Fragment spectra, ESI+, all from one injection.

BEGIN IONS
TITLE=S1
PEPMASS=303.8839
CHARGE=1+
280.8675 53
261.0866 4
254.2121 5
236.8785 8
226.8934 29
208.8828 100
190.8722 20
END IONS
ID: Reads as inorganic or metal-containing ion. Confidence 0.80. Retention 18.2 min. CE 20.

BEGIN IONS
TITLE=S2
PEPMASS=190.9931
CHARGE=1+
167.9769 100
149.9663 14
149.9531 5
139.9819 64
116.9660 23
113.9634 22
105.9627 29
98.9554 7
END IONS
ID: Reads as inorganic or metal-containing ion. Confidence 0.80. Retention 18.2 min. CE 20.

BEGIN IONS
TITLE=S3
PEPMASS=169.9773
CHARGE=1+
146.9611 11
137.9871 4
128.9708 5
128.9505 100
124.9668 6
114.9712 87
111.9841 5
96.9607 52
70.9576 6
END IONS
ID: Reads as inorganic or metal-containing ion. Confidence 0.80. Retention 18.2 min. CE 20.

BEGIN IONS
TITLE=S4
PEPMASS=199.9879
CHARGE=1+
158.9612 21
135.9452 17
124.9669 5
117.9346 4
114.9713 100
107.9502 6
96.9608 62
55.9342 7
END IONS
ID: Reads as inorganic or metal-containing ion. Confidence 0.80. Retention 18.3 min. CE 20.

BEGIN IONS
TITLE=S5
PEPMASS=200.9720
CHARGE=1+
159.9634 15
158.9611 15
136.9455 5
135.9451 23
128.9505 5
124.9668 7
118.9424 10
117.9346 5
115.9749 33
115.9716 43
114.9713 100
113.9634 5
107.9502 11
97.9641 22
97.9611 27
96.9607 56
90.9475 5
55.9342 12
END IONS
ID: Reads as inorganic or metal-containing ion. Confidence 0.80. Retention 18.3 min. CE 20.

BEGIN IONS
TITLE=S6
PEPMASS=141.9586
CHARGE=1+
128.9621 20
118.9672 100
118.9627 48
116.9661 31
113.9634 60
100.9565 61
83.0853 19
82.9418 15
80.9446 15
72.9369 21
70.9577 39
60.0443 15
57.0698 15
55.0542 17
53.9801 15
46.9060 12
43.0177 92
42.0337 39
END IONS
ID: Reads as metal adduct ion. Confidence 0.60. Retention 18.3 min. CE 20.

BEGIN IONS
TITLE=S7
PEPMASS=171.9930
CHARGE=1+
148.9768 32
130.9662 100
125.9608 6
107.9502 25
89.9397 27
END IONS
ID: Reads as inorganic or metal-containing ion. Confidence 0.80. Retention 18.4 min. CE 20.

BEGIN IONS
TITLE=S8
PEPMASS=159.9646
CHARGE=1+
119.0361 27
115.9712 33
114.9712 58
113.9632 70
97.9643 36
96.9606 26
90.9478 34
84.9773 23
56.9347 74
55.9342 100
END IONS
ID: Reads as inorganic or metal-containing ion. Confidence 0.80. The spectrum may be mixed. Retention 18.4 min. CE 20.

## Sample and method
Organism or sample type: Homo sapiens
Acquired on: Thermo Orbitrap Fusion Lumos Tribrid
This injection: method: reversed-phase positive mode; treatment: rapamycin (mTOR inhibitor); material: CAR-T cells; health: leukemia, short-term responder to CD19 CAR T therapy; outcome: Short term responders
Study: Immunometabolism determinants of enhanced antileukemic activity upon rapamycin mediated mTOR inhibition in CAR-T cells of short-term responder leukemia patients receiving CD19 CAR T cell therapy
